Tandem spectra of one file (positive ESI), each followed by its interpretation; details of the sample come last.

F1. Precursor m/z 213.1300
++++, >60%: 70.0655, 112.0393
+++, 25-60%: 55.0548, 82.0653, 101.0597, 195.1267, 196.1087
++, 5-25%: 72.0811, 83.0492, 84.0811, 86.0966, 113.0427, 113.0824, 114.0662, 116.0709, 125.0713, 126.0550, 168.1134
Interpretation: Low-mass fragments fit 83.0492 C5H7O+, 55.0548 C4H7+. Retention 24 s.

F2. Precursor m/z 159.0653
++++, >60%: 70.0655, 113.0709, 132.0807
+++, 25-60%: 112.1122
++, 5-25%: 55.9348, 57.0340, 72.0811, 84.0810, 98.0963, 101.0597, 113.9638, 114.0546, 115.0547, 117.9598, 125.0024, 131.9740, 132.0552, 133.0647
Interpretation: Precursor loses HCN to 132.0552. Low-mass fragments fit 132.0552 C7H6N3+, 114.0546 C5H8NO2+, 113.0709 C5H9N2O+, 101.0597 C5H9O2+, 57.0340 C3H5O+. Retention 30 s.

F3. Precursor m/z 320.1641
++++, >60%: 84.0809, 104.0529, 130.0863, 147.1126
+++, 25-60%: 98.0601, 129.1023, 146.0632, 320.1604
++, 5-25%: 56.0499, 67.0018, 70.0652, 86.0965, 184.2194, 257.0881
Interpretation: Candidate ion formulas, none certain: C13H26N3O4S+ (90% of fragment height). The first would be C13H25N3O4S as [M+H]+. Under C13H26N3O4S+: fragment formulas: 147.1126 C6H15N2O2+, 146.0632 C6H12NOS+, 130.0863 C6H12NO2+, 129.1023 C6H13N2O+, 104.0529 C4H10NS+, 98.0601 C5H8NO+, 86.0965 C5H12N+, 84.0809 C5H10N+, 70.0652 C4H8N+, 67.0018 H3O4+, 56.0499 C3H6N+. Retention 29 s.

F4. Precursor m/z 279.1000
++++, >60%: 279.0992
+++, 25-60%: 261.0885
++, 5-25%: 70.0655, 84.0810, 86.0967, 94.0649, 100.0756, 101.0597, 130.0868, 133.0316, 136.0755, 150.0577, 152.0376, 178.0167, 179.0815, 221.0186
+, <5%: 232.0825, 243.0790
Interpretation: Precursor loses H2O to 261.0885, 2 H2O to 243.0790, C5H7NO3 to 150.0577. Low-mass fragments fit 136.0755 C8H10NO+, 130.0868 C6H12NO2+, 101.0597 C5H9O2+, 100.0756 C5H10NO+, 94.0649 C6H8N+, 86.0967 C5H12N+, 84.0810 C5H10N+, 70.0655 C4H8N+. Often a marker: 136.0755 (tyrosine immonium), 84.0810 (lysine or pipecolate immonium), 70.0655 (proline immonium); isomers are possible. Retention 27 s.

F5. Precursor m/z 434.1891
++++, >60%: 434.1893 [precursor]
+++, 25-60%: 169.0972 [C8H13N2O2+], 201.0692
++, 5-25%: 70.0654 [C4H8N+], 72.0810 [C4H10N+], 84.0809 [C5H10N+], 112.0393 [C5H6NO2+], 127.0863 [C6H11N2O+], 257.1966 [C12H25N4O2+ loss of C5H7NO2S2], 272.1418 [C12H22N3O2S+ loss of C5H10N2O2S], 323.1576 [C12H27N4O2S2+ loss of C5H5NO2], 416.1790 [C17H30N5O3S2+ loss of H2O]
+, <5%: 151.0873 [C8H11N2O+], 183.1126 [C9H15N2O2+], 289.1689 [C12H25N4O2S+ loss of C5H7NO2S], 306.1297 [C12H24N3O2S2+ loss of C5H8N2O2], 392.1772 [C15H30N5O3S2+ loss of C2H2O], 417.1657
Interpretation: Likely formula C17H31N5O4S2 ([M+H]+, ion C17H32N5O4S2+). Likely class: Carboxylic acids and derivatives. Retention 24 s.

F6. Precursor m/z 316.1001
++++, >60%: 316.1006 [precursor]
+++, 25-60%: 226.0691 [C8H13NNaO5+ loss of C3H6O3]
++, 5-25%: 70.0655 [C4H8N+], 84.0809 [C5H10N+], 114.0661, 121.0286 [C7H5O2+ loss of C4H14NNaO6], 129.1020, 208.0583 [C8H11NNaO4+ loss of C3H8O4], 244.0796 [C8H15NNaO6+ loss of C3H4O2], 298.0908 [C11H17NNaO7+ loss of H2O]
+, <5%: 72.0811 [C4H10N+], 84.0445 [C4H6NO+], 113.0212 [C3H6NaO3+], 116.0706 [C5H10NO2+], 130.0498 [C5H8NO3+ loss of C6H11NaO5], 130.0864 [C6H12NO2+ loss of C5H7NaO6], 168.0652 [C8H10NO3+ loss of C3H9NaO5], 179.0339 [C9H7O4+ loss of C2H12NNaO4]
Interpretation: [M+Na]+ of C11H19NO8, probably N-Acetylmuramic Acid, CC(=O)NC1C(O)OC(CO)C(O)C1OC(C)C(=O)O. Likely class: Organooxygen compounds. Retention 22 s.
Possible structures for C11H19NO8 [M+Na]+ (probability): 0.88 N-Acetylmuramic Acid, CC(=O)NC1C(O)OC(CO)C(O)C1OC(C)C(=O)O; 0.12 none of these

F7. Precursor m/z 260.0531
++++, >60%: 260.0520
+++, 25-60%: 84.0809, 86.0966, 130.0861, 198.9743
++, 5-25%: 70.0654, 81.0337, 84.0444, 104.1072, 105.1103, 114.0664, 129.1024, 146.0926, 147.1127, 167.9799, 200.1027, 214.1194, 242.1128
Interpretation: Ion formula probably C11H11NNaO5+. This ion alone may not settle the call. Retention 17 s.

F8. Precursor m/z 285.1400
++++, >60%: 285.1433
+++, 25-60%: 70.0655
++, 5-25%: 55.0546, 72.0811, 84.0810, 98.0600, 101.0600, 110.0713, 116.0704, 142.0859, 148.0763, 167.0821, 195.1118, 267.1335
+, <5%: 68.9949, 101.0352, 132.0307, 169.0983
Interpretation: Low-mass fragments fit 116.0704 C5H10NO2+, 84.0810 C5H10N+, 72.0811 C4H10N+, 70.0655 C4H8N+, 55.0546 C4H7+. Often a marker: 84.0810 (lysine or pipecolate immonium), 70.0655 (proline immonium); isomers are possible. Retention 27 s.

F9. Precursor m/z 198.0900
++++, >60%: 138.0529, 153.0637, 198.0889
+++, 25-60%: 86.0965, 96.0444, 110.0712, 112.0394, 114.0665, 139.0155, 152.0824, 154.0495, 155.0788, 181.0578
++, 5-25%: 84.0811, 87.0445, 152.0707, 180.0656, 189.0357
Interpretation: Precursor loses C3H9N to 139.0155. Low-mass fragments fit 96.0444 C5H6NO+, 86.0965 C5H12N+, 84.0811 C5H10N+. Often a marker: 86.0965 (leucine or isoleucine immonium), 84.0811 (lysine or pipecolate immonium); isomers are possible. Retention 19 s.

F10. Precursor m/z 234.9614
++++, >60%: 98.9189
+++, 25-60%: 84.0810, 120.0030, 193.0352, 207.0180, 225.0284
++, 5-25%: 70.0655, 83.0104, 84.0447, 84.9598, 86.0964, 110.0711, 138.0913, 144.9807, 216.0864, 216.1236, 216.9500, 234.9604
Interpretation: Likely inorganic or metal-containing ion. This scan alone may not settle the call. Retention 15 s.

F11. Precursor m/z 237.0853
++++, >60%: 237.0844 [precursor]
++, 5-25%: 58.0658 [C3H8N+ loss of C6H6NNaO4], 72.0813 [C4H10N+ loss of C5H4NNaO4], 84.0811 [C5H10N+ loss of C4H4NNaO4], 101.0599 [C5H9O2+ loss of C4H5N2NaO2], 123.0553 [C6H7N2O+ loss of C3H7NaO3], 137.0703 [C7H9N2O+ loss of C2H5NaO3], 138.0544 [C7H8NO2+ loss of C2H6NNaO2], 140.0317 [C4H7NNaO3+ loss of C5H7NO], 220.0976
+, <5%: 70.0657 [C4H8N+ loss of C5H6NNaO4], 101.1074 [C5H13N2+ loss of C4HNaO4], 110.0715, 136.0763 [C8H10NO+ loss of CH4NNaO3], 137.0465 [C7H7NO2+•], 150.0554 [C8H8NO2+ loss of CH6NNaO2], 176.0706, 192.1027
Interpretation: Ion formula probably C9H14N2NaO4+. Likely class: Carboxylic acids and derivatives. Retention 26 s.

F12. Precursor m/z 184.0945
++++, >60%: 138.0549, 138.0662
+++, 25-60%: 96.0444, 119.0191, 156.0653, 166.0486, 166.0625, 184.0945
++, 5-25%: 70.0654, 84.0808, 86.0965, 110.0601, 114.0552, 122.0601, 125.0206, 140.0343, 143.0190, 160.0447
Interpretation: Ion formula probably C7H15NNaO3+. Retention 19 s.

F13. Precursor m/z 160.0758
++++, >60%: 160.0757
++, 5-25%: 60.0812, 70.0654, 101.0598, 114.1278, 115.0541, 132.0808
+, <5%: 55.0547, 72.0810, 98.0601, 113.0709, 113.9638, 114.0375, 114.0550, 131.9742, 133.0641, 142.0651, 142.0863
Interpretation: Likely formula C10H9NO ([M+H]+, ion C10H10NO+). Retention 27 s.

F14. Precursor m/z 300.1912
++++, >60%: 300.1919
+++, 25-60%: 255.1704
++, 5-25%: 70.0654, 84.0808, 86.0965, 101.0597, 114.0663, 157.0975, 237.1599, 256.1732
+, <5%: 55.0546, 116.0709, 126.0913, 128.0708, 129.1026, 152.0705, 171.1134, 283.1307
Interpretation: Candidate ion formulas, none certain: C14H26N3O4+ (85% of fragment height). Precursor loses CH3NO to 255.1704. Low-mass fragments fit 157.0975 C7H13N2O2+, 152.0705 C8H10NO2+, 129.1026 C6H13N2O+, 128.0708 C6H10NO2+, 126.0913 C7H12NO+, 116.0709 C5H10NO2+, 114.0663 C4H8N3O+, 101.0597 C5H9O2+, 86.0965 C5H12N+, 84.0808 C5H10N+, 70.0654 C4H8N+, 55.0546 C4H7+. Often a marker: 86.0965 (leucine or isoleucine immonium), 84.0808 (lysine or pipecolate immonium), 70.0654 (proline immonium); isomers are possible. Retention 25 s.

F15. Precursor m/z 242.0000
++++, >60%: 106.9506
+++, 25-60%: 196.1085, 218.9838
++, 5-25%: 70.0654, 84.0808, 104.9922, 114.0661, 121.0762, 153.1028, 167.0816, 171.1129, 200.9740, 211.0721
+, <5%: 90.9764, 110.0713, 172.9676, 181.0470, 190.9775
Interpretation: Likely inorganic or metal-containing ion. This scan alone may not settle the call. Retention 15 s.

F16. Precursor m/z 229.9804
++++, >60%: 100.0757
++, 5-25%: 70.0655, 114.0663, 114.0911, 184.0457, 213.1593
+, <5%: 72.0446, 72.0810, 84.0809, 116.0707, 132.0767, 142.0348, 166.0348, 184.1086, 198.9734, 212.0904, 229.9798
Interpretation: Not annotated. Retention 16 s.

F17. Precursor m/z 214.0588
++++, >60%: 82.0653 [C5H8N+ loss of CH5KN2O3]
+++, 25-60%: 70.0654 [C4H8N+ loss of C2H5KN2O3], 196.1092
++, 5-25%: 55.0546 [C4H7+ loss of C2H6KN3O3], 72.0811 [C4H10N+ loss of C2H3KN2O3], 84.0810 [C5H10N+ loss of CH3KN2O3], 101.0598 [C5H9O2+ loss of CH4KN3O], 114.0662 [C4H8N3O+ loss of C2H5KO2], 115.0500 [C4H7N2O2+ loss of C2H6KNO], 116.0705 [C5H10NO2+ loss of CH3KN2O], 123.0916, 150.0914, 168.0657, 168.0771, 168.1015, 170.0451, 195.1131, 196.0603
Interpretation: Ion formula probably C6H13KN3O3+. Retention 20 s.
Possible structures for C6H13N3O3 [M+K]+ (probability): 0.18 Citrulline, NC(=O)NCCCC(N)C(=O)O; 0.82 none of these

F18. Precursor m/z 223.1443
++++, >60%: 101.0598 [C5H9O2+ loss of C7H10N2], 123.0916 [C7H11N2+ loss of C5H8O2], 223.1440 [precursor]
+++, 25-60%: 55.0547 [C4H7+ loss of C8H12N2O2]
++, 5-25%: 59.0496 [C3H7O+ loss of C9H12N2O], 83.0492 [C5H7O+ loss of C7H12N2O], 84.0811 [C5H10N+ loss of C7H9NO2]
+, <5%: 56.9652, 95.0488, 124.0395, 128.1668, 134.0963, 150.0918, 162.0907, 165.1029, 205.0973
Interpretation: Ion formula probably C12H19N2O2+. Retention 30 s.

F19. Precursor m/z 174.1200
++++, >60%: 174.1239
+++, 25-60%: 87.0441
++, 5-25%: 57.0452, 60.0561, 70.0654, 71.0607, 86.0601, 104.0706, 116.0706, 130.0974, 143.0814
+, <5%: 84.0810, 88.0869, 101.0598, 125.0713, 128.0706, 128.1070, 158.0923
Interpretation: No annotation. Retention 23 s.

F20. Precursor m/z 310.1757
++++, >60%: 70.0655 [C4H8N+], 213.1234 [C10H17N2O3+ loss of C5H7NO]
+++, 25-60%: 116.0706 [C5H10NO2+ loss of C10H14N2O2], 126.0550 [C6H8NO2+ loss of C9H16N2O2], 310.1759 [precursor]
++, 5-25%: 84.0808 [C5H10N+], 98.0601 [C5H8NO+], 110.0712 [C5H8N3+], 167.1178 [C9H15N2O+ loss of C6H9NO3], 195.1132 [C10H15N2O2+ loss of C5H9NO2], 214.1262
+, <5%: 101.0598, 118.0862, 128.0711, 130.0865, 136.0752
Interpretation: [M+H]+ of C15H23N3O4; probably Pro-Pro-Pro, O=C(O)C1CCCN1C(=O)C1CCCN1C(=O)C1CCCN1 or a near isomer. Likely class: Polypeptides. Retention 24 s.
Possible structures for C15H23N3O4 [M+H]+ (probability): 0.78 Pro-Pro-Pro, O=C(O)C1CCCN1C(=O)C1CCCN1C(=O)C1CCCN1; 0.22 none of these

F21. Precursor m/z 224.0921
++++, >60%: 224.0918 [precursor]
+++, 25-60%: 55.0547 [C4H7+ loss of C7H7NO4], 101.0597 [C5H9O2+ loss of C6H5NO2], 123.0920, 124.0391 [C6H6NO2+ loss of C5H8O2], 162.0914 [C10H12NO+ loss of CH2O3]
++, 5-25%: 82.0653 [C5H8N+ loss of C6H6O4], 83.0493 [C5H7O+ loss of C6H7NO3], 84.0810 [C5H10N+ loss of C6H4O4], 124.0757 [C7H10NO+ loss of C4H4O3], 126.0550 [C6H8NO2+ loss of C5H6O2], 134.0963 [C9H12N+ loss of C2H2O4], 164.0702 [C9H10NO2+ loss of C2H4O2], 178.0728, 178.0865 [C10H12NO2+ loss of CH2O2], 178.1340, 206.0793, 207.1127
Interpretation: Ion formula probably C11H14NO4+. Retention 25 s.

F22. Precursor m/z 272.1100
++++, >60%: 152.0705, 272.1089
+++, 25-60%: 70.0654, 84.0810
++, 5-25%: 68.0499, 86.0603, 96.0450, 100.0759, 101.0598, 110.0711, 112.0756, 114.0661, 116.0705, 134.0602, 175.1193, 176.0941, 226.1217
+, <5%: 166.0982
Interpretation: Low-mass fragments fit 116.0705 C5H10NO2+, 114.0661 C4H8N3O+, 112.0756 C6H10NO+, 110.0711 C5H8N3+, 101.0598 C5H9O2+, 100.0759 C5H10NO+, 96.0450 C5H6NO+, 86.0603 C4H8NO+, 84.0810 C5H10N+, 70.0654 C4H8N+, 68.0499 C4H6N+. Often a marker: 84.0810 (lysine or pipecolate immonium), 70.0654 (proline immonium); isomers are possible. Retention 26 s.

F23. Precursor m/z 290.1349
++++, >60%: 290.1347 [precursor]
++, 5-25%: 70.0654 [C4H8N+], 84.0809 [C5H10N+], 87.0442 [C4H7O2+], 130.0865 [C6H12NO2+ loss of C5H8N2O4], 146.0923 [C5H12N3O2+ loss of C6H8O4], 159.0280 [C6H7O5+ loss of C5H13N3O], 174.0388 [C6H8NO5+ loss of C5H12N2O], 200.1027 [C8H14N3O3+ loss of C3H6O3], 230.1140 [C9H16N3O4+ loss of C2H4O2], 272.1251 [C11H18N3O5+ loss of H2O]
+, <5%: 86.0602 [C4H8NO+], 114.0663 [C4H8N3O+ loss of C7H12O5], 116.0707 [C5H10NO2+ loss of C6H10N2O4], 128.0707 [C6H10NO2+ loss of C5H10N2O4], 128.0816 [C5H10N3O+ loss of C6H10O5], 144.0654 [C6H10NO3+ loss of C5H10N2O3], 212.1046
Interpretation: Ion formula probably C11H20N3O6+. This scan alone may not settle the call. Retention 21 s.

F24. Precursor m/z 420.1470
++++, >60%: 420.1468 [precursor]
++, 5-25%: 72.0811 [C4H10N+], 84.0808 [C5H10N+], 258.0946 [C9H17NNaO6+ loss of C6H10O5]
+, <5%: 74.0453, 74.9030, 105.8483, 140.0140, 175.1197, 299.8000, 309.7357
Interpretation: Ion formula probably C15H27NNaO11+. This scan alone may not settle the call. Retention 22 s.
Possible structures for C15H27NO11 [M+Na]+ (probability): 0.12 COC1OC(CO)C(O)C(OC2OC(CO)C(O)C(O)C2O)C1NC(C)=O; 0.08 beta-Galp-(1->4)-GlcpNAc-OMe, COC1OC(CO)C(OC2OC(CO)C(O)C(O)C2O)C(O)C1NC(C)=O; 0.05 COCC1OC(O)C(NC(C)=O)C(OC2OC(CO)C(O)C(O)C2O)C1O; 0.04 C=C(N)COCC1OC(OC2(CO)OC(CO)C(O)C2O)C(O)C(O)C1O; 0.71 none of these

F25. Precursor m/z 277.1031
++++, >60%: 84.0445 [C4H6NO+ loss of C6H11NO6], 84.0808 [C5H10N+ loss of C5H7NO7], 130.0498 [C5H8NO3+ loss of C5H9NO4], 148.0604 [C5H10NO4+ loss of C5H7NO3]
+++, 25-60%: 102.0553 [C4H8NO2+ loss of C6H9NO5], 130.0864 [C6H12NO2+ loss of C4H5NO5]
++, 5-25%: 86.0966 [C5H12N+ loss of C5H5NO7], 97.0289 [C5H5O2+ loss of C5H12N2O5], 114.0666, 129.1024 [C6H13N2O+ loss of C4H4O6], 138.0553 [C7H8NO2+ loss of C3H9NO5], 161.0926 [C6H13N2O3+ loss of C4H4O4], 163.0621 [C9H9NO2+•], 230.1391, 231.1355, 258.1103, 258.1336, 260.0757 [C10H14NO7+ loss of NH3]
Interpretation: [M+H]+ of C10H16N2O7; best candidate, uncertain: .gamma.-Glutamyl-L-glutamic Acid, NC(CCC(=O)NC(CCC(=O)O)C(=O)O)C(=O)O. Likely class: Carboxylic acids and derivatives. Retention 19 s.
Possible structures for C10H16N2O7 [M+H]+ (probability): 0.54 .gamma.-Glutamyl-L-glutamic Acid, NC(CCC(=O)NC(CCC(=O)O)C(=O)O)C(=O)O; 0.09 Glu-glu, NC(CCC(=O)O)C(=O)NC(CCC(=O)O)C(=O)O; 0.37 none of these

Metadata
Organism: Rattus
MS platform: Q Exactive
Preparation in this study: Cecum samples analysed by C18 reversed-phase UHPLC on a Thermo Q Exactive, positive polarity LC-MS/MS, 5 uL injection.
Material: cecum
Method: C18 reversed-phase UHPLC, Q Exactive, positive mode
Data set: SEED - Rat Cecum
